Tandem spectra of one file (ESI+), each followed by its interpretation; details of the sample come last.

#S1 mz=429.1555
{191.0701 100 C11H11O3+; 159.0439 39 C10H7O2+; 221.0806 38 C12H13O4+; 189.0545 36 C11H9O3+; 190.0623 31 C11H10O3+•; 397.1278 26 C22H21O7+; 365.1014 24 C21H17O6+; 161.0596 9 C10H9O2+; 175.0388 9 C10H7O3+; 193.0858 7 C11H13O3+; 347.0909 6 C21H15O5+; 337.1064 5 C20H17O5+; 131.0491 4 C9H7O+; 207.0652 4 C11H11O4+}
Result: Ion C23H25O8+, likely [M+H]+ of C23H24O8; structure open. It comes off at 296 s.
Chance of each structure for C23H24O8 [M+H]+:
- COC(=O)C=Cc1ccc(OCOc2ccc(C=CC(=O)OC)cc2OC)c(OC)c1 18%
- COC(=O)C=Cc1cc(OC)c2c(c1)C(C(=O)OC)C(c1ccc(OC)c(OC)c1)O2 7%
- not listed 75%

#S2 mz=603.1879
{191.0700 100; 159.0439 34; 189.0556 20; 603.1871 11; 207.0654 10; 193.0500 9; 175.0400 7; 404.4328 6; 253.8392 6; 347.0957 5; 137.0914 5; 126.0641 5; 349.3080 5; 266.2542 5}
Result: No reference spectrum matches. Formula candidates: C29H32N4NaO7S+ 0.10. It comes off at 293 s.

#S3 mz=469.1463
{229.0469 100 C11H10NaO4+; 197.0208 26 C10H6NaO3+; 437.1202 26 C22H22NaO8+; 405.0938 18; 231.0625 17 C11H12NaO4+; 373.0679 14; 198.0286 12 C10H7NaO3+•; 199.0366 11 C10H8NaO3+; 451.1357 9 C23H24NaO8+; 391.1145 7 C21H20NaO6+; 377.1002 5 C20H18NaO6+; 419.1104 5; 469.1490 5 C23H26NaO9+ (precursor)}
Result: Best ion formula, uncertain: C23H26NaO9+. May be an in-source fragment. It comes off at 287 s.

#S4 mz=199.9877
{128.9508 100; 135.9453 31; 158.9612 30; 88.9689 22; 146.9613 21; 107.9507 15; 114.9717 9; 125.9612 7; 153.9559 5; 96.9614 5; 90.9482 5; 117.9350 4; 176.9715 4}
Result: Likely inorganic or metal-containing ion. It comes off at 297 s.

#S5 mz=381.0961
{303.0648 100 C19H11O4+; 363.0858 64 C21H15O6+; 275.0697 34 C18H11O3+; 331.0598 20 C20H11O5+; 247.0750 16 C17H11O2+; 307.0957 14; 335.0919 13 C20H15O5+; 353.1020 6 C20H17O6+; 219.0797 6; 191.0865 5 C15H11+; 202.0607 4}
Result: Best ion formula, uncertain: C21H17O7+. It comes off at 292 s.

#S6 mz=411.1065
{206.0571 100 C11H10O4+•; 205.0493 29 C11H9O4+; 319.0600 21 C19H11O5+; 291.0646 18 C18H11O4+; 207.0646 16 C11H11O4+; 191.0336 12 C10H7O4+; 333.0759 11 C20H13O5+; 263.0700 11 C17H11O3+; 351.0869 11 C20H15O6+; 347.0546 10 C20H11O6+; 361.0708 9 C21H13O6+; 235.0751 7 C16H11O2+; 189.0542 7 C11H9O3+; 305.0807 6 C19H13O4+; 301.0497 6; 379.0793 5; 329.0448 5; 393.0969 5 C22H17O7+; 219.0653 5 C12H11O4+; 411.1073 5 C22H19O8+ (precursor); 323.0910 4 C19H15O5+}
Result: Best ion formula, uncertain: C22H19O8+. This ion alone may not settle the call. It comes off at 288 s.

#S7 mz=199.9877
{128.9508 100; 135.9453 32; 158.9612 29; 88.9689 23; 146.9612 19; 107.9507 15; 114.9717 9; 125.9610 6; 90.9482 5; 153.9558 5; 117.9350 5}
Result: Likely inorganic or metal-containing ion. It comes off at 290 s.

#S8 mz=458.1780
{249.0786 100 C16H11NO2+•; 123.1169 71 C9H15+; 81.0704 59 C6H9+; 363.0868 39; 335.0900 28; 95.0860 17 C7H11+; 169.1224 15 C10H17O2+; 381.0938 15; 303.0644 14; 207.0661 14 C11H11O4+; 343.1761 13 C17H27O7+; 151.1118 12 C10H15O+; 331.0595 12; 275.0706 11; 307.0966 10 C19H15O4+; 193.0494 7 C10H9O4+; 395.1132 6; 367.1165 6 C19H20NaO6+; 279.1985 5}
Result: Best ion formula, uncertain: C22H29NNaO8+. This ion alone may not settle the call. It comes off at 295 s.

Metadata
Sample origin: Stachytarpheta cayennensis
Instrument: Q Exactive
Material: plant
Method: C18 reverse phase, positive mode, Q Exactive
Extract: methanol-water (4:1)
Latitude and longitude as deposited: 21.63 N, 158.05 W
Project: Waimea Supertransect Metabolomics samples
